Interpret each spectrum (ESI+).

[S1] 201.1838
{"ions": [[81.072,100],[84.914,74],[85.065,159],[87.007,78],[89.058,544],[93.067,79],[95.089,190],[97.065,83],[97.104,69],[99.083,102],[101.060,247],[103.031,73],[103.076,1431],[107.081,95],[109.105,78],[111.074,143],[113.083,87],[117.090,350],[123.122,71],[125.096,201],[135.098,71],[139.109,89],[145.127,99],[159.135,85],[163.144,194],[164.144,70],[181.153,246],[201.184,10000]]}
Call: Likely formula C12H24O2 ([M+H]+, ion C12H25O2+). Likely class: Fatty Acyls. This scan alone may not settle the call. Confidence 0.92. Retention time: 376 s.
Peaks:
  85.065: C5H9O+
  97.065: C6H9O+
  101.060: C5H9O2+
  103.076: C5H11O2+ (C7H14 lost)
  117.090: C6H13O2+ (C6H12 lost)
  201.184: C12H25O2+ (precursor)

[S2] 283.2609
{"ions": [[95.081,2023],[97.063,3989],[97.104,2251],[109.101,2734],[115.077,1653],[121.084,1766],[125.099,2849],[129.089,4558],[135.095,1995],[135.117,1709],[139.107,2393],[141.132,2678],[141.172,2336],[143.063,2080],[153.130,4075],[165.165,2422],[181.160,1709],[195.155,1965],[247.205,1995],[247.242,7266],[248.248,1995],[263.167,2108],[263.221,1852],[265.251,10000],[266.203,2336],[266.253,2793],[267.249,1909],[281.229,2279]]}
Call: Ion formula probably C18H35O2+. Much of the strong signal is not assigned to this ion. Retention time: 383 s.

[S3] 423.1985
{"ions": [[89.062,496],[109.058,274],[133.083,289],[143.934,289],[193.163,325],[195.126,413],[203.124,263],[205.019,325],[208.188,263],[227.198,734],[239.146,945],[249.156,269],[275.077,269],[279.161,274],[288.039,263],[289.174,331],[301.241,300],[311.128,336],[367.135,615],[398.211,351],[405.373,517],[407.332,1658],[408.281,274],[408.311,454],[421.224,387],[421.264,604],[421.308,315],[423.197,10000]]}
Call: The ion is C20H32NaO8+. This ion alone may not settle the call. Retention time: 378 s.

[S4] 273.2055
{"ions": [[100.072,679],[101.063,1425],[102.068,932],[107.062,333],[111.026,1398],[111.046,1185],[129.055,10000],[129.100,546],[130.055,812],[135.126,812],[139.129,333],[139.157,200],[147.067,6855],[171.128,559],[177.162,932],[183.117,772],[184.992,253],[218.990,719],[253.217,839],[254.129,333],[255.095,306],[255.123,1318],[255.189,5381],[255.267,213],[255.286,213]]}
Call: Likely formula C15H28O4 ([M+H]+, ion C15H29O4+). This scan alone may not settle the call. Confidence 0.73. Retention time: 379 s.
Peaks:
  129.055: C6H9O3+
  147.067: C6H11O4+

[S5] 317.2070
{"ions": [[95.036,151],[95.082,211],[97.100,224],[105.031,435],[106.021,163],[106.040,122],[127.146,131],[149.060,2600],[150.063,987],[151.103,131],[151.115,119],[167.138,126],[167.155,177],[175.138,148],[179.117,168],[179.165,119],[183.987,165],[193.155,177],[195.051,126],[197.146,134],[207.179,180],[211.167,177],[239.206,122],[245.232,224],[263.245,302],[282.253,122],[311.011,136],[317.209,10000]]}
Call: Ion formula probably C20H29O3+. This scan alone may not settle the call. Confidence 0.63. Retention time: 364 s.
Peaks:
  97.100: C7H13+
  149.060: C9H9O2+
  211.167: C13H23O2+
  317.209: C20H29O3+ (precursor)

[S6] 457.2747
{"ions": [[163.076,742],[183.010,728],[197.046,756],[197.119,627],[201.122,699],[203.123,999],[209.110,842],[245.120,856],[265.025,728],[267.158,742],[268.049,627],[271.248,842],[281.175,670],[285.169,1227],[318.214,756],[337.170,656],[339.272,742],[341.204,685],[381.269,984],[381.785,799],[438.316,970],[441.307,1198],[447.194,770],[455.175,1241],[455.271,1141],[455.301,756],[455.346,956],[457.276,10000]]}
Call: Ion formula probably C22H42NaO8+. This ion alone may not settle the call. Retention time: 362 s.

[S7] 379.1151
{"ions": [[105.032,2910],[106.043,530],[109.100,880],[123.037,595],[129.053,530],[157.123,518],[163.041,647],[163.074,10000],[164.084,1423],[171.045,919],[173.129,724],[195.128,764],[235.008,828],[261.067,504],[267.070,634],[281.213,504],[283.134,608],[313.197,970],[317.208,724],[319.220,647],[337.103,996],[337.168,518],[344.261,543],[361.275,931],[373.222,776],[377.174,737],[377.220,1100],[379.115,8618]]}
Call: Likely formula C20H20O6 ([M+Na]+, ion C20H20NaO6+). Likely class: Benzene and substituted derivatives. This scan alone may not settle the call. Confidence 0.75. Retention time: 361 s.
Peaks:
  105.032: C5H6NaO+
  171.045: C11H7O2+
  283.134: C18H19O3+ (C2HNaO3 lost)
  337.103: C18H18NaO5+ (C2H2O lost)
  379.115: C20H20NaO6+ (precursor)

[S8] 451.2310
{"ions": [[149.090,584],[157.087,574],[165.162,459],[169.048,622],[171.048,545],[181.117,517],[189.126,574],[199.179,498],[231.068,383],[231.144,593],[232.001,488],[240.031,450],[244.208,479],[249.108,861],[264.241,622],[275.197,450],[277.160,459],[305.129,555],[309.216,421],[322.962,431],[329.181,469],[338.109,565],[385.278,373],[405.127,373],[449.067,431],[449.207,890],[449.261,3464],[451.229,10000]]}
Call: Ion formula probably C22H36NaO8+. This ion alone may not settle the call. Retention time: 356 s.

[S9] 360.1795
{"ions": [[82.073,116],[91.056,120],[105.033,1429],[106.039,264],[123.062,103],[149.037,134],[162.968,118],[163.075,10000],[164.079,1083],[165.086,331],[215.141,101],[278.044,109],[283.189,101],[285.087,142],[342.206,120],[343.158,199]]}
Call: [M+NH4]+ of C20H22O5; best candidate, uncertain: Di(propylene glycol) dibenzoate, CC(COCC(C)OC(=O)c1ccccc1)OC(=O)c1ccccc1. Likely class: Benzene and substituted derivatives. Confidence 0.62. Retention time: 358 s.
Candidates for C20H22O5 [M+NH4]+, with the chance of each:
  Di(propylene glycol) dibenzoate, CC(COCC(C)OC(=O)c1ccccc1)OC(=O)c1ccccc1: 62%
  2-(2-benzoyloxypropoxy)propyl benzoate, CC(COC(=O)c1ccccc1)OCC(C)OC(=O)c1ccccc1: 14%
  2-(1-benzoyloxypropan-2-yloxy)propyl benzoate, CC(COC(=O)c1ccccc1)OC(C)COC(=O)c1ccccc1: 6%
  3-(3-benzoyloxypropoxy)propyl benzoate, O=C(OCCCOCCCOC(=O)c1ccccc1)c1ccccc1: 4%
  something else: 14%
Peaks:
  105.033: C7H5O+
  163.075: C10H11O2+

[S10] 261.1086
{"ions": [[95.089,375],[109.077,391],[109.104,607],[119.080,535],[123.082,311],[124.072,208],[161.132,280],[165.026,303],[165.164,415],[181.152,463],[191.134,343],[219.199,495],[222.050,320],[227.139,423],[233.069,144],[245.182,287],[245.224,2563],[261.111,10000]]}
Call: The ion is C13H18NaO4+. This ion alone may not settle the call. Retention time: 364 s.

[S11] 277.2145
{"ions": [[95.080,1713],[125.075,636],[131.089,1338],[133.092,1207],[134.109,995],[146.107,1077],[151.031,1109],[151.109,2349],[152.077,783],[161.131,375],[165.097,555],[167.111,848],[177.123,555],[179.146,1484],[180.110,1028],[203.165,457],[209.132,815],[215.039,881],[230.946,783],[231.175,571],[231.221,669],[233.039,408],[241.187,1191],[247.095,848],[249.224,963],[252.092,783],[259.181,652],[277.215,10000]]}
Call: Ion formula probably C18H29O2+. This scan alone may not settle the call. Much of the strong signal is not assigned to this ion. Retention time: 370 s.

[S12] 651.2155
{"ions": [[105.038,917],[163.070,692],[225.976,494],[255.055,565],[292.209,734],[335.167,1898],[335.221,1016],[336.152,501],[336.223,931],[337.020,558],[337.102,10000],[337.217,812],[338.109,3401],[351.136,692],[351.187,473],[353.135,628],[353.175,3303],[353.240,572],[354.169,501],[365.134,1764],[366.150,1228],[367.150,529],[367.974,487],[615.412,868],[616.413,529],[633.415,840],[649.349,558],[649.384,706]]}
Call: The ion is C36H36NaO10+. This scan alone may not settle the call. Confidence 0.91. Retention time: 364 s.

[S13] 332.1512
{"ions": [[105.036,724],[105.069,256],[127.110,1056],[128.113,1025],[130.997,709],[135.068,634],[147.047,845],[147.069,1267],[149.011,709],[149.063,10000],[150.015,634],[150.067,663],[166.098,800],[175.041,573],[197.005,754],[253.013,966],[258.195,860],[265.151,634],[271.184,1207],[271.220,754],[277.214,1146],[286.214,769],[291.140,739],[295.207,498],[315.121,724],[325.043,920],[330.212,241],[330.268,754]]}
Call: The ion is C18H22NO5+. This scan alone may not settle the call. Much of the strong signal is not assigned to this ion. Retention time: 363 s.

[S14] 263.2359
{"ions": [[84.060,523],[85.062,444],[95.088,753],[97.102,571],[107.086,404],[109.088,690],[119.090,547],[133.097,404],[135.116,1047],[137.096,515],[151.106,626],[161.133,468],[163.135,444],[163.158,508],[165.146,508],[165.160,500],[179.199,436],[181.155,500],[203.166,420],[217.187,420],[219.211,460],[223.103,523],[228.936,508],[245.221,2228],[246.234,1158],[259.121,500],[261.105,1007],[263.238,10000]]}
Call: The ion is C18H31O+. This scan alone may not settle the call. Retention time: 372 s.

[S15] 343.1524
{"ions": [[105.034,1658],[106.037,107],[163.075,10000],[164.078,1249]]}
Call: [M+H]+ of C20H22O5; best candidate, uncertain: Di(propylene glycol) dibenzoate, CC(COCC(C)OC(=O)c1ccccc1)OC(=O)c1ccccc1. Likely class: Benzene and substituted derivatives. Confidence 0.61. Retention time: 356 s.
Candidates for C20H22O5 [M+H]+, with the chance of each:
  Di(propylene glycol) dibenzoate, CC(COCC(C)OC(=O)c1ccccc1)OC(=O)c1ccccc1: 61%
  2-(2-benzoyloxypropoxy)propyl benzoate, CC(COC(=O)c1ccccc1)OCC(C)OC(=O)c1ccccc1: 11%
  3-(3-benzoyloxypropoxy)propyl benzoate, O=C(OCCCOCCCOC(=O)c1ccccc1)c1ccccc1: 10%
  2-(1-benzoyloxypropan-2-yloxy)propyl benzoate, CC(COC(=O)c1ccccc1)OC(C)COC(=O)c1ccccc1: 9%
  something else: 9%
Peaks:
  105.034: C7H5O+
  163.075: C10H11O2+

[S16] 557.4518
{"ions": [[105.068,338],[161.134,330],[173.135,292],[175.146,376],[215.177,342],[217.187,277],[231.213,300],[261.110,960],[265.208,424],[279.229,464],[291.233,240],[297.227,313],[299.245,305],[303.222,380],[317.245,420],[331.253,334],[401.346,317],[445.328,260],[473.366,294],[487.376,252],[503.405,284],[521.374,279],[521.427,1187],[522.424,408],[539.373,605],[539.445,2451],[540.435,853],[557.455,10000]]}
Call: Ion formula probably C36H61O4+. This scan alone may not settle the call. Retention time: 355 s.

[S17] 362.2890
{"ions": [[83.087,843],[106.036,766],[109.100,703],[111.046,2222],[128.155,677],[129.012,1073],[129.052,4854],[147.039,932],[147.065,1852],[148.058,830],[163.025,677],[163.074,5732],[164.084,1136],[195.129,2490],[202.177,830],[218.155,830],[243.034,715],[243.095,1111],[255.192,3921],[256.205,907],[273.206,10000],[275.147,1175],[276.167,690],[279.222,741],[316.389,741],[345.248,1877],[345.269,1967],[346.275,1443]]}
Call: Likely formula C19H36O5 ([M+NH4]+, ion C19H40NO5+). Likely class: Fatty Acyls. This scan alone may not settle the call. Confidence 0.92. Retention time: 377 s.
Peaks:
  83.087: C6H11+
  109.100: C8H13+
  111.046: C6H7O2+
  147.065: C6H11O4+
  163.074: C10H11O2+
  273.206: C15H29O4+ (C4H11NO lost)

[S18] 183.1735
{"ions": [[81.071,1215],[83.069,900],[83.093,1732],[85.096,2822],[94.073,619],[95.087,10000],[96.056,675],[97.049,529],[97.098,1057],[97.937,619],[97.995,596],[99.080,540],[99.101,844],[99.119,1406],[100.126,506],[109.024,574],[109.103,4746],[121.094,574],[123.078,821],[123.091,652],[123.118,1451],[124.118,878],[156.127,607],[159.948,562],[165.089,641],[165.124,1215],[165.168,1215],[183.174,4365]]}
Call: Likely formula C12H22O ([M+H]+, ion C12H23O+). Confidence 0.90. Retention time: 376 s.
Candidates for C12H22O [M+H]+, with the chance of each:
  Geosmin, CC1CCCC2(C)CCCCC12O: 23%
  2-Ethylfenchol, CCC1(O)C2(C)CCC(C2)C1(C)C: 7%
  4a,5-dimethyl-2,3,4,5,6,7,8,8a-octahydro-1H-naphthalen-1-ol, CC1CCCC2C(O)CCCC12C: 5%
  something else: 65%
Peaks:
  81.071: C6H9+
  95.087: C7H11+ (C5H12O lost)
  99.080: C6H11O+ (C6H12 lost)
  109.103: C8H13+ (C4H10O lost)
  123.118: C9H15+ (C3H8O lost)
  183.174: C12H23O+ (precursor)

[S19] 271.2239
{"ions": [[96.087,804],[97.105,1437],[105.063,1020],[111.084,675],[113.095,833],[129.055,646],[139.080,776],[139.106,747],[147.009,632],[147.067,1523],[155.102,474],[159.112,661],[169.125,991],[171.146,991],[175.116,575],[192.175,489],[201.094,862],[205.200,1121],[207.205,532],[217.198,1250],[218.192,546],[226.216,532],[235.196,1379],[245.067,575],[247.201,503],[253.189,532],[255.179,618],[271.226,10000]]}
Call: Ion formula probably C16H31O3+. This scan alone may not settle the call. Retention time: 360 s.

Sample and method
Species: Homo sapiens
Instrument: maXis
Preparation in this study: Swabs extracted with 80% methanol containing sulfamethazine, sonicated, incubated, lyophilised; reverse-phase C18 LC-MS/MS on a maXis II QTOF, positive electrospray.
Sample metadata: treatment: decomposition of donor body outdoors; clinical group: deceased; method: reverse phase C18, positive ESI, maXis II; extract: 80% methanol; material: skin swab
Study: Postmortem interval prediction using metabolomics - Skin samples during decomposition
